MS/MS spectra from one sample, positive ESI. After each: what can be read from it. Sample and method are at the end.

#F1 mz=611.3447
89.0594 = 17
133.0861 = 14
150.0919 = 33 "C9H12NO+"
168.1018 = 71 "C9H14NO2+"
177.1112 = 11
275.1725 = 24
293.1826 = 100
294.1873 = 21
608.3764 = 12
611.3431 = 84 "C33H47N4O7+ precursor"
Annotation?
Likely formula C33H46N4O7 ([M+H]+, ion C33H47N4O7+). Class: Tetrapyrroles and derivatives. A better scan would help confirm this. RT 260 s.

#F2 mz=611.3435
87.0449 = 13
89.0585 = 19
150.0897 = 48 "C7H10N4+•"
168.1019 = 99 "C9H14NO2+"
221.1387 = 14
233.1649 = 22 "C14H21N2O+"
275.1763 = 61 "C16H23N2O2+"
293.1855 = 100 "C16H25N2O3+"
294.1844 = 16 "C20H24NO+"
611.3463 = 79 "C33H47N4O7+ precursor"
What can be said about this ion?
Likely formula C33H46N4O7 ([M+H]+, ion C33H47N4O7+). Class: Tetrapyrroles and derivatives. A better scan would help confirm this. RT 260 s.

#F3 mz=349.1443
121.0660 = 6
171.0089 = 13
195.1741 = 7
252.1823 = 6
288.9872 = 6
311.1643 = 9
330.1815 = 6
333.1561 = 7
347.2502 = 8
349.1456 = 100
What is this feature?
Tentative composition C17H26NaO4S+. Another ion of the same compound would help confirm this. RT 257 s.

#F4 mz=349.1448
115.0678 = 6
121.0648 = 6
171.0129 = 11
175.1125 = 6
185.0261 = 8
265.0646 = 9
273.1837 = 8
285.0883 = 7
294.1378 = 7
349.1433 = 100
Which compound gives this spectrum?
Tentative composition C17H26NaO4S+. Another ion of the same compound would help confirm this. RT 253 s.

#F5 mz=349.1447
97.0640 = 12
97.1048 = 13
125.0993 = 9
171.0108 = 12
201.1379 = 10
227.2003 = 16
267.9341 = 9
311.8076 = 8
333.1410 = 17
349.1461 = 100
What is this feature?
Tentative composition C17H26NaO4S+. Another ion of the same compound would help confirm this. RT 255 s.

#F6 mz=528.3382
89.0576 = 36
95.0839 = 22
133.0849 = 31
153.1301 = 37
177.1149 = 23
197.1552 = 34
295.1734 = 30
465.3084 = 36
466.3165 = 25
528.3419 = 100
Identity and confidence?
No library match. No confident formula. RT 267 s.

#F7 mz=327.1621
107.0478 = 16
121.0659 = 13
147.0812 = 13
185.0267 = 14 "C8H9O3S+"
199.0391 = 7
239.0759 = 7
309.1527 = 100 "C17H25O3S+ (H2O lost)"
310.1583 = 12
325.1720 = 19
327.1646 = 42 "C17H27O4S+ precursor"
Which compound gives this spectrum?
Tentative composition C17H27O4S+. A better scan would help confirm this. RT 254 s.

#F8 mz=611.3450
127.1075 = 14
133.0862 = 28
150.0910 = 32 "C9H12NO+"
168.1032 = 100
199.1308 = 14
243.1466 = 16
275.1773 = 27 "C21H23+"
293.1893 = 45 "C21H25O+"
294.1905 = 13
611.3445 = 53 "C33H47N4O7+ precursor"
Which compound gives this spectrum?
Tentative composition C33H47N4O7+. A better scan would help confirm this. RT 262 s.

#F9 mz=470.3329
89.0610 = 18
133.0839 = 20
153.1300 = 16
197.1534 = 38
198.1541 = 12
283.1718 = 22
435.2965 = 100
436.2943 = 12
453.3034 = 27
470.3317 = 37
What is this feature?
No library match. No confident formula. Precursor loses H2O + NH3 to 435.2965. RT 261 s.

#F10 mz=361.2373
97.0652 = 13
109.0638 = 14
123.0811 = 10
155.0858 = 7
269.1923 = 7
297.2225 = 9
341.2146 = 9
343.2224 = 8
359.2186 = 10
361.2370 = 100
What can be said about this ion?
Likely formula C22H32O4 ([M+H]+, ion C22H33O4+). RT 264 s.

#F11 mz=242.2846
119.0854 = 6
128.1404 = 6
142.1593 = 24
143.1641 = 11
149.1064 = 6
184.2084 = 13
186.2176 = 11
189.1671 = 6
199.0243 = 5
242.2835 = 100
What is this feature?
Ion formula C16H36N+; adduct and structure open. RT 270 s.

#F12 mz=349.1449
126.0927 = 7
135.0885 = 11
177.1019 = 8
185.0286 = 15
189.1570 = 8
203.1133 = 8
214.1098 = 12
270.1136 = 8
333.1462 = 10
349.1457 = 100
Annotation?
Tentative composition C17H26NaO4S+. Another ion of the same compound would help confirm this. RT 254 s.

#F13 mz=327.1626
107.0492 = 27 "C7H7O+"
121.0646 = 12 "C8H9O+"
133.0659 = 11
147.0803 = 18 "C10H11O+"
185.0248 = 16
199.0439 = 8
309.1504 = 100 "C17H25O3S+ (H2O lost)"
310.1568 = 11
325.1728 = 10
327.1617 = 23 "C17H27O4S+ precursor"
What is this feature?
Tentative composition C17H27O4S+. RT 255 s.

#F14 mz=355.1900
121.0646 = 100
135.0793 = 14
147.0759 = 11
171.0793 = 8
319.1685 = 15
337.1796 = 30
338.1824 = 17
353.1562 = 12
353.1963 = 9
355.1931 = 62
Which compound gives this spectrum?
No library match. Candidate ion formulas, none certain: C14H31N2O6S+ 0.10. Precursor loses H2O to 337.1796, 2 H2O to 319.1685. Small ions: 147.0759 C5H11N2O3+. RT 260 s.

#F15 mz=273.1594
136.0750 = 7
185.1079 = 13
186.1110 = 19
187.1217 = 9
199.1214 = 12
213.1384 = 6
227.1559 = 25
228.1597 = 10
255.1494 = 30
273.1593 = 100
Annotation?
Likely formula C16H20N2O2 ([M+H]+, ion C16H21N2O2+). RT 256 s.

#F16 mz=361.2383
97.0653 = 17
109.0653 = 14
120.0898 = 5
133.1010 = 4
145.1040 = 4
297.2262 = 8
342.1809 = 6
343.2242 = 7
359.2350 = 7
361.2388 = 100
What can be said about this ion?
Ion formula C22H33O4+; adduct and structure open. RT 266 s.

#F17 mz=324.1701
107.0496 = 6 "C7H7O+"
161.1065 = 18 "C10H13N2+"
171.0124 = 5
185.0287 = 7
238.1335 = 12 "C15H16N3+ (C4H6O2 lost)"
264.1520 = 13
278.1653 = 38 "C18H20N3+ (CH2O2 lost)"
288.1495 = 9 "C19H18N3+ (2 H2O lost)"
306.1601 = 33 "C19H20N3O+ (H2O lost)"
324.1683 = 100 "C19H22N3O2+ precursor"
What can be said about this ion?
Likely formula C19H21N3O2 ([M+H]+, ion C19H22N3O2+). RT 254 s.

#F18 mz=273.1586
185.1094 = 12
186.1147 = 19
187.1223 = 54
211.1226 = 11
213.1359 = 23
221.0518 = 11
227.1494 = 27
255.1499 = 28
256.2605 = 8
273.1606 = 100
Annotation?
Tentative composition C16H21N2O2+. RT 256 s.

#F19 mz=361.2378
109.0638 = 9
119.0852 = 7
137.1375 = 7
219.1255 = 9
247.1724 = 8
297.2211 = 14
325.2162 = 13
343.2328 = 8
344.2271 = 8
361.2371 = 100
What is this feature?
Ion formula C22H33O4+; adduct and structure open. RT 267 s.

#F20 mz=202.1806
135.0100 = 10
174.1847 = 48 "C10H24NO+ (CO lost)"
177.9561 = 6
182.9598 = 8
183.9770 = 5
184.1690 = 24 "C11H22NO+ (H2O lost)"
185.1704 = 7
186.0408 = 6
202.1799 = 100 "C11H24NO2+ precursor"
Identity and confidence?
Likely formula C11H23NO2 ([M+H]+, ion C11H24NO2+). RT 269 s.
Ranked candidates for C11H23NO2 [M+H]+: 11-aminoundecanoicacid, NCCCCCCCCCCC(=O)O, p=0.21; none of these, p=0.79

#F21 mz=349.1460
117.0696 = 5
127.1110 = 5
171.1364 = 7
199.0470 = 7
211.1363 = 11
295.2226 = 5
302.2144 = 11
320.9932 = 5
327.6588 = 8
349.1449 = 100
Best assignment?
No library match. No confident formula. Small ions: 117.0696 C9H9+. RT 260 s.

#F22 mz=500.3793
117.0900 = 57 "C6H13O2+"
133.0925 = 22
142.0258 = 42 "C6H6O4+•"
175.1357 = 79 "C12H17N+•"
233.1735 = 37 "C12H25O4+"
367.2703 = 16
467.3304 = 17
483.3523 = 100 "C24H51O9+ (NH3 lost)"
484.3541 = 41
500.3803 = 70 "C24H54NO9+ precursor"
Best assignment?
Tentative composition C24H54NO9+. RT 269 s.

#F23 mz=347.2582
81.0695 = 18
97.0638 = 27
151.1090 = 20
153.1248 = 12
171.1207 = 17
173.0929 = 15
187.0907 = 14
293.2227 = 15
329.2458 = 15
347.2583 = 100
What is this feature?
Ion formula C22H35O3+; adduct and structure open. RT 267 s.

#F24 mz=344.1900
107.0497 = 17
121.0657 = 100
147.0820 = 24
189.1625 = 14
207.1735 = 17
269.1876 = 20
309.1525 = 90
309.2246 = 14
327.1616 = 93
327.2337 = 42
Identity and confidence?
Tentative composition C17H30NO4S+. The call may need more than this one scan. RT 254 s.

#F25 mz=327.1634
107.0482 = 20 "C7H7O+"
121.0648 = 13 "C8H9O+"
133.0638 = 9 "C9H9O+"
147.0797 = 8 "C10H11O+"
185.0272 = 7 "C8H9O3S+"
199.0412 = 13 "C9H11O3S+"
245.1939 = 6
309.1515 = 100 "C17H25O3S+ (H2O lost)"
310.1574 = 14
327.1663 = 27
What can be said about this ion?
Tentative composition C17H27O4S+. A better scan would help confirm this. RT 255 s.

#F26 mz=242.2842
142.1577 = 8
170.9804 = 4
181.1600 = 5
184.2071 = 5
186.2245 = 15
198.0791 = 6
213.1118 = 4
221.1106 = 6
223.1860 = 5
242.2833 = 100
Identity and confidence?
Ion formula C16H36N+; adduct and structure open. RT 269 s.

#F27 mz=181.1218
91.0554 = 3
121.1031 = 3
123.0761 = 3
135.0795 = 3 "C9H11O+ (C2H6O lost)"
135.1171 = 29 "C10H15+ (CH2O2 lost)"
141.9572 = 4
157.9724 = 3
163.1103 = 14
181.1212 = 100 "C11H17O2+ precursor"
What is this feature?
Likely formula C11H16O2 ([M+H]+, ion C11H17O2+). Class: Benzofurans. A better scan would help confirm this. RT 256 s.

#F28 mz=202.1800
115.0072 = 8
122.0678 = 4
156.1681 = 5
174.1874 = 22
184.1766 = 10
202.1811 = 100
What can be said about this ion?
Ion formula C11H24NO2+; adduct and structure open. RT 267 s.

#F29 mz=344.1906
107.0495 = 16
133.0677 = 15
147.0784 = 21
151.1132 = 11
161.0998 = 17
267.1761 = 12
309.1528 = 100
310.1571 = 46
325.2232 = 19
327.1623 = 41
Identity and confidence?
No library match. No confident formula. Precursor loses NH3 to 327.1623, H2O + NH3 to 309.1528. Small ions: 107.0495 C7H7O+. RT 258 s.

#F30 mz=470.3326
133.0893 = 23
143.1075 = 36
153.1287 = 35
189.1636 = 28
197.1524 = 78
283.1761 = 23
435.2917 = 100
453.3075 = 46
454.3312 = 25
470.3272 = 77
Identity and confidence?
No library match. Candidate ion formulas, none certain: C22H48NO9+ 0.44. RT 262 s.

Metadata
Source: Homo sapiens
Instrument: maXis impact HD
Study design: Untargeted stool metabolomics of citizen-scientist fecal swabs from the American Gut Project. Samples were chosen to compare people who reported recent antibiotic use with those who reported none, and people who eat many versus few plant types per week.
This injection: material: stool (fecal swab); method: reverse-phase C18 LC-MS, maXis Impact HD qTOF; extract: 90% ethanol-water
Title: American Gut Phase 1 - Metabolomics
MassIVE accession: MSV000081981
